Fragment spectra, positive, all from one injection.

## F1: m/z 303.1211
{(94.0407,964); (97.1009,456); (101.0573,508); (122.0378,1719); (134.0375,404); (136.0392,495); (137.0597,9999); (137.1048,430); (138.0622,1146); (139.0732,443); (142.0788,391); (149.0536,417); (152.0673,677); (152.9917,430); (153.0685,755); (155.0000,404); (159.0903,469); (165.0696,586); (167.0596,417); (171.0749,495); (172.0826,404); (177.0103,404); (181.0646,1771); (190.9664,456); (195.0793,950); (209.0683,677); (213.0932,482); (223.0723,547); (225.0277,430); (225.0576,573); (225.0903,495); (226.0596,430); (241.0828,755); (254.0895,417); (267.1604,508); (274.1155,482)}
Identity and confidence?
Ion C17H19O5+, likely [M+H]+ of C17H18O5; structure open. A better scan would help confirm this. Observed at 125 s.
Candidates for C17H18O5 [M+H]+, with the chance of each: 4% COc1ccc(CCC(=O)c2c(O)cc(C)cc2O)cc1O; 3% Griffithane D, COC1=CC(=O)C(CCCc2ccc(O)c(OC)c2)=CC1=O; 3% 1,3-bis(4-hydroxy-3-methoxyphenyl)propan-2-one, COc1cc(CC(=O)Cc2ccc(O)c(OC)c2)ccc1O; 90% other
Fragment ions: 97.1009 C7H13+; 137.0597 C8H9O2+; 165.0696 C13H9+; 181.0646 C13H9O+; 195.0793 C14H11O+; 225.0903 C15H13O2+

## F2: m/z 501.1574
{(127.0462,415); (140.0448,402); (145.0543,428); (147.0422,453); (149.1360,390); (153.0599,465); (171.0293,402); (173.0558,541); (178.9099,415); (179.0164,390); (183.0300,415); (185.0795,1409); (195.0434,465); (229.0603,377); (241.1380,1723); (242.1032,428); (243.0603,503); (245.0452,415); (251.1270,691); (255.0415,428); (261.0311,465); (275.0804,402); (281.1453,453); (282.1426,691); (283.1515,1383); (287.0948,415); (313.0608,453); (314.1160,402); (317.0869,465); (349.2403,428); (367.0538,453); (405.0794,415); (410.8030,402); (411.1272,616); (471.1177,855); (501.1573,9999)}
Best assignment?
Tentative composition C20H30NaO13+. A better scan would help confirm this. Observed at 136 s.

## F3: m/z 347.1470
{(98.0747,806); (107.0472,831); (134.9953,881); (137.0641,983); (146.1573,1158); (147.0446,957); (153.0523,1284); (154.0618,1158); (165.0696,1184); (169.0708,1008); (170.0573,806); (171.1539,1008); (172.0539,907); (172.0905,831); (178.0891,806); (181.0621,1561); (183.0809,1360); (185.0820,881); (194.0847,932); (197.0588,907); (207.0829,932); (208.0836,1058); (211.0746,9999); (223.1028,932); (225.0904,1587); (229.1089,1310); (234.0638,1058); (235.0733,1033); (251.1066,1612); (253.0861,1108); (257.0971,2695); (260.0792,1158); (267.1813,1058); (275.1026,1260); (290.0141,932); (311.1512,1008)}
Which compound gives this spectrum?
Ion C19H23O6+, likely [M+H]+ of C19H22O6; structure open. A better scan would help confirm this. Observed at 137 s.
Candidates for C19H22O6 [M+H]+, with the chance of each: 12% Oc1ccc2cc1-c1cc(ccc1O)CC(O)C(O)CC(O)C(O)C2; 3% COC(=O)C1C(=O)CC(C)(O)C(C(=O)OC)C1C=Cc1ccccc1; 85% other
Fragment ions: 147.0446 C9H7O2+; 154.0618 C8H10O3+•; 165.0696 C13H9+; 169.0708 C5H13O6+; 183.0809 C13H11O+; 185.0820 C9H13O4+; 197.0588 C13H9O2+; 211.0746 C14H11O2+; 225.0904 C15H13O2+; 251.1066 C17H15O2+; 253.0861 C16H13O3+; 257.0971 C19H13O+

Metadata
Species: Homo sapiens
Instrument: maXis
Sample metadata: side: Right; material: face skin swab; time: lab visit; extract: methanol 100%; clinical group: transplant recipients, chronic illness; treatment: immunosuppressant therapy after organ transplant; method: reverse phase C18, ESI positive, maXis Impact HD
Title: ImmunosuppressantStudy Skin mzXML PUBLIC
